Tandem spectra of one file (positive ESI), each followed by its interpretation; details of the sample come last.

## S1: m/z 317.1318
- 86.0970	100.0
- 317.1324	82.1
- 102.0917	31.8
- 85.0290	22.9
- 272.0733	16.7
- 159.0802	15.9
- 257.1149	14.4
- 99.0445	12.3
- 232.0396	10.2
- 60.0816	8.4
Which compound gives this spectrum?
Tentative composition C17H21N2O2S+. tR 1.8 min.
Annotated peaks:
60.0816: C3H10N+
85.0290: C4H5O2+
86.0970: C5H12N+
99.0445: C5H7O2+
102.0917: C5H12NO+
159.0802: C11H11O+
317.1324: precursor
Ranked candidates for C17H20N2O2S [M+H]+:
22% Dioxopromethazine, CC(CN1c2ccccc2S(=O)(=O)c2ccccc21)N(C)C
78% something else

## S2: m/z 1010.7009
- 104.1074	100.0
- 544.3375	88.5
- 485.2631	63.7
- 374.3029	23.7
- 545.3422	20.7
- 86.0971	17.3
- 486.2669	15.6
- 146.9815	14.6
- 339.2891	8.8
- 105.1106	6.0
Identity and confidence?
Low-mass fragments fit 104.1074 C5H14NO+, 86.0971 C5H12N+. Commonly read as 104.1074 (choline), 86.0971 (leucine or isoleucine immonium), though other structures fit. No confident formula. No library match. tR 4.1 min.

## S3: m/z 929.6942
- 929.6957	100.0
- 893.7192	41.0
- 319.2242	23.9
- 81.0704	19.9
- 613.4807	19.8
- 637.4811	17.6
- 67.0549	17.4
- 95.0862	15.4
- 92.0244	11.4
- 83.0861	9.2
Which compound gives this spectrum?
Neutral losses: HCl to 893.7192. Low-mass fragments fit 95.0862 C7H11+, 92.0244 C4H2N3+, 83.0861 C6H11+, 81.0704 C6H9+, 67.0549 C5H7+. No confident formula. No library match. tR 17.0 min.

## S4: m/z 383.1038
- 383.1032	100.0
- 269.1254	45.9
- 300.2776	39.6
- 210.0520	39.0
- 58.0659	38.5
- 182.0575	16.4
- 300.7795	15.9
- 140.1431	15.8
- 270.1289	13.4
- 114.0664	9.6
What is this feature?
Low-mass fragments fit 114.0664 C4H8N3O+. No confident formula. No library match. tR 1.8 min.

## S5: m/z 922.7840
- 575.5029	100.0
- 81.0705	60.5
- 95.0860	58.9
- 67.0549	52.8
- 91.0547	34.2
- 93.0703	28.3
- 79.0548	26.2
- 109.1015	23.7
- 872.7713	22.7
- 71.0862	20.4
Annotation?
Composition C59H104NO6+; not identified further. Likely class: Glycerolipids. tR 18.3 min.
Annotated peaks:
67.0549: C5H7+
71.0862: C5H11+
79.0548: C6H7+
81.0705: C6H9+
91.0547: C7H7+
93.0703: C7H9+
95.0860: C7H11+
109.1015: C8H13+
872.7713: C55H102NO6+ (C4H2 lost)

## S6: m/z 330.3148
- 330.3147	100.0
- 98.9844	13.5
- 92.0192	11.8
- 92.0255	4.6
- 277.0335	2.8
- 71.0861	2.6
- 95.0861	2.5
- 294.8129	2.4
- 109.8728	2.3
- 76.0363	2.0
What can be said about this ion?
Low-mass fragments fit 95.0861 C7H11+, 71.0861 C5H11+. No confident formula. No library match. tR 10.9 min.

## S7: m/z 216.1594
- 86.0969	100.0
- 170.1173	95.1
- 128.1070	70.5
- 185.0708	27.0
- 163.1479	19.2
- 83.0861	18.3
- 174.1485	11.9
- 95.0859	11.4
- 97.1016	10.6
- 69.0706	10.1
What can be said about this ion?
[M+H]+ of C11H21NO3, probably Ethyl 3-(N-butylacetamido)propionate, CCCCN(CCC(=O)OCC)C(C)=O. Likely class: Carboxylic acids and derivatives. tR 1.9 min.
Annotated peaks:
69.0706: C5H9+
83.0861: C6H11+
86.0969: C5H12N+
95.0859: C7H11+
97.1016: C7H13+
128.1070: C7H14NO+ (C4H8O2 lost)
170.1173: C9H16NO2+ (C2H6O lost)
174.1485: C9H20NO2+ (C2H2O lost)
Ranked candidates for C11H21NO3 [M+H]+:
89% Ethyl 3-(N-butylacetamido)propionate, CCCCN(CCC(=O)OCC)C(C)=O
11% something else

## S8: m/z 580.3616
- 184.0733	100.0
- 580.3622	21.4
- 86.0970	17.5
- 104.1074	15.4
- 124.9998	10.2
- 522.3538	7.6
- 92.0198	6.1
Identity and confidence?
C28H55NO9P+; most likely C28H54NO9P as [M+H]+. No structure assigned. Likely class: Glycerophospholipids. tR 3.8 min.
Annotated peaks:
86.0970: C5H12N+
104.1074: C5H14NO+
124.9998: C2H6O4P+
184.0733: C5H15NO4P+
580.3622: precursor

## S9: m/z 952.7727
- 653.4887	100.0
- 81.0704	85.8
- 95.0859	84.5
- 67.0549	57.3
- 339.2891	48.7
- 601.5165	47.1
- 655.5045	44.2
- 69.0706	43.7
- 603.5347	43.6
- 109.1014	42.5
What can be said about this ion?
Low-mass fragments fit 109.1014 C8H13+, 95.0859 C7H11+, 81.0704 C6H9+, 67.0549 C5H7+. No confident formula. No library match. tR 17.3 min.

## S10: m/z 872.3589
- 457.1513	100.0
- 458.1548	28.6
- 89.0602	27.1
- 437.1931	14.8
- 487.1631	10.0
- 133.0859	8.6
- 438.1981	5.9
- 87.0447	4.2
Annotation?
Low-mass fragments fit 133.0859 C6H13O3+, 89.0602 C4H9O2+. Commonly read as 89.0602 (polyethylene glycol unit), though other structures fit. No confident formula. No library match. tR 2.2 min.

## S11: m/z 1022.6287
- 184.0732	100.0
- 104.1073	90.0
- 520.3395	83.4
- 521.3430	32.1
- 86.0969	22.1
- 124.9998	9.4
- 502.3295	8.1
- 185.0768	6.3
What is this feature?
Low-mass fragments fit 104.1073 C5H14NO+, 86.0969 C5H12N+. Commonly read as 104.1073 (choline), though other structures fit. No confident formula. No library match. tR 3.3 min.

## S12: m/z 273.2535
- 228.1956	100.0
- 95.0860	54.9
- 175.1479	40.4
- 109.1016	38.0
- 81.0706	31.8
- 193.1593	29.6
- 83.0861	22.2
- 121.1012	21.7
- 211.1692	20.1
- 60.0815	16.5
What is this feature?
Neutral losses: C2H7N to 228.1956. Low-mass fragments fit 83.0861 C6H11+. No confident formula. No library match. tR 2.0 min.

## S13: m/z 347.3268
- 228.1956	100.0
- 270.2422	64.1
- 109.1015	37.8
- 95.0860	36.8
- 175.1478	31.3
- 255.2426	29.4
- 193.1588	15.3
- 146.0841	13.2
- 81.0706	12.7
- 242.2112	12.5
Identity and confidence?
Low-mass fragments fit 109.1015 C8H13+, 95.0860 C7H11+, 81.0706 C6H9+. No confident formula. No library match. tR 2.7 min.

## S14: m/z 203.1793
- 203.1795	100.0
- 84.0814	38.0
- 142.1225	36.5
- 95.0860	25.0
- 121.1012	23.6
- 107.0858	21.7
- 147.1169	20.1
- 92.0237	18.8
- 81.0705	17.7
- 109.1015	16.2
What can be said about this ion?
Neutral losses: C4H8 to 147.1169. Low-mass fragments fit 147.1169 C11H15+, 121.1012 C9H13+, 109.1015 C8H13+, 107.0858 C8H11+, 95.0860 C7H11+, 81.0705 C6H9+. No confident formula. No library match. tR 19.5 min.

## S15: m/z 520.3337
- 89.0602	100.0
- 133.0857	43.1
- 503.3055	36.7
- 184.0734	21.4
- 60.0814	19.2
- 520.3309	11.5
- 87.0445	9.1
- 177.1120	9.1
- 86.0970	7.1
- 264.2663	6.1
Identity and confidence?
Likely undecaethylene glycol, OCCOCCOCCOCCOCCOCCOCCOCCOCCOCCOCCO or a close isomer (C22H46O12, [M+NH4]+). Likely class: Organooxygen compounds. tR 11.9 min.
Annotated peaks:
87.0445: C4H7O2+
89.0602: C4H9O2+
133.0857: C6H13O3+
177.1120: C8H17O4+
184.0734: C9H12O4+•
520.3309: precursor
Ranked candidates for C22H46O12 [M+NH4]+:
29% undecaethylene glycol, OCCOCCOCCOCCOCCOCCOCCOCCOCCOCCOCCO
71% something else

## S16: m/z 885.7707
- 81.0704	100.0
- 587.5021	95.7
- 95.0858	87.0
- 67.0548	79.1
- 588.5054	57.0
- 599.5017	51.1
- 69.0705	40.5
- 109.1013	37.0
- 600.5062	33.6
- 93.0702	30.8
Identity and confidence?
Tentative composition C56H102NO6+. tR 18.1 min.

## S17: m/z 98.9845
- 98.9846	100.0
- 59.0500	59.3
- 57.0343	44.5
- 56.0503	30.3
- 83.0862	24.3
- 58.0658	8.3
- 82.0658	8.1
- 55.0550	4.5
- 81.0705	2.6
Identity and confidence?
Composition H4O4P+; not identified further. May be an in-source fragment. tR 5.0 min.

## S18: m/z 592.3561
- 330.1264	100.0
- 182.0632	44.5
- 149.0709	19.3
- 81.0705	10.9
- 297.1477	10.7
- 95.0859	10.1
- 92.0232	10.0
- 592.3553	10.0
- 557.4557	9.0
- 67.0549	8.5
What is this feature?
Low-mass fragments fit 149.0709 C8H9N2O+, 95.0859 C7H11+, 81.0705 C6H9+, 67.0549 C5H7+. No confident formula. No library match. tR 8.3 min.

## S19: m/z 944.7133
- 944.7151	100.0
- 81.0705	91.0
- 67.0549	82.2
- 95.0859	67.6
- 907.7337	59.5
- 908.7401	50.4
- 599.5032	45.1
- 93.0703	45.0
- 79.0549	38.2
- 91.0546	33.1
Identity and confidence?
Neutral losses: HCl to 908.7401. Low-mass fragments fit 95.0859 C7H11+, 93.0703 C7H9+, 91.0546 C7H7+, 81.0705 C6H9+, 79.0549 C6H7+, 67.0549 C5H7+. Commonly read as 91.0546 (benzyl or tropylium), though other structures fit. No confident formula. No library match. tR 17.6 min.

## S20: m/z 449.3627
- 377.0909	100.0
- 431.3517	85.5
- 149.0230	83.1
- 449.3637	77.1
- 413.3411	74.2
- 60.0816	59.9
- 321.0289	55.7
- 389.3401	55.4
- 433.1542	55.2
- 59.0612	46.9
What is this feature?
Tentative composition C28H49O4+. tR 4.2 min.

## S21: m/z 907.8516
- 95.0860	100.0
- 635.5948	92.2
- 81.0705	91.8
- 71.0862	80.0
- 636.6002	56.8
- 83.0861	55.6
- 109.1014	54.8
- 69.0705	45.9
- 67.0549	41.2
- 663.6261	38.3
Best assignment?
Composition C57H112NO6+; not identified further. What was isolated is the M+1 isotope of that ion. tR 19.6 min.

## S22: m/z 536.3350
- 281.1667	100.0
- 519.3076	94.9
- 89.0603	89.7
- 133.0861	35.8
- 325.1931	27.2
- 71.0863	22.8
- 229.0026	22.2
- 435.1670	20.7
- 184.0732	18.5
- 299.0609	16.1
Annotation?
Low-mass fragments fit 133.0861 C6H13O3+, 89.0603 C4H9O2+. Commonly read as 133.0861 (polyethylene glycol unit), 89.0603 (polyethylene glycol unit), though other structures fit. No confident formula. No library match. tR 3.7 min.

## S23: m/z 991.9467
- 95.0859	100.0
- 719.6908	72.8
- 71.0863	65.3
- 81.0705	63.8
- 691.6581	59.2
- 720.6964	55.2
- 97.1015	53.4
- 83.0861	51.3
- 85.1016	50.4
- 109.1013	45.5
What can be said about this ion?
Tentative composition C63H124NO6+. tR 20.3 min.

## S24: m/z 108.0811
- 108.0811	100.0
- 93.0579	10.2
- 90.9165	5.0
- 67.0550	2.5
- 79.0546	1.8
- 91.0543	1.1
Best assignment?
C7H10N+; most likely C7H9N as [M+H]+. No structure assigned. tR 12.1 min.
Annotated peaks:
67.0550: C5H7+ (C2H3N lost)
79.0546: C6H7+ (CH3N lost)
91.0543: C7H7+ (NH3 lost)
93.0579: C6H7N+•
108.0811: precursor
Ranked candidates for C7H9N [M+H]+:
11% 4-Methylaniline, Cc1ccc(N)cc1
8% N-Methylaniline, CNc1ccccc1
5% o-Toluidine, Cc1ccccc1N
76% something else

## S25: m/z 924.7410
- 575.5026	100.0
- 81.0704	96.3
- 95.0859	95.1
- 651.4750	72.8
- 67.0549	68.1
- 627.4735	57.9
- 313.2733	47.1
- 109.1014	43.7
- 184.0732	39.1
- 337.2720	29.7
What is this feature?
Low-mass fragments fit 109.1014 C8H13+, 95.0859 C7H11+, 81.0704 C6H9+, 67.0549 C5H7+. No confident formula. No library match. tR 16.9 min.

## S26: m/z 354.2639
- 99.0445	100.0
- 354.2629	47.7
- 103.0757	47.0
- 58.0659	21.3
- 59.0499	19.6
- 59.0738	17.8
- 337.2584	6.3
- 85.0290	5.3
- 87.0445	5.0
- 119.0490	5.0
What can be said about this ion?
Tentative composition C20H36NO4+. tR 2.1 min.
Annotated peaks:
58.0659: C3H8N+
59.0499: C3H7O+
85.0290: C4H5O2+
87.0445: C4H7O2+
99.0445: C5H7O2+
103.0757: C5H11O2+
119.0490: C8H7O+
354.2629: precursor

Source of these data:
Species: Homo sapiens
Acquired on: Q-Exactive MS
Study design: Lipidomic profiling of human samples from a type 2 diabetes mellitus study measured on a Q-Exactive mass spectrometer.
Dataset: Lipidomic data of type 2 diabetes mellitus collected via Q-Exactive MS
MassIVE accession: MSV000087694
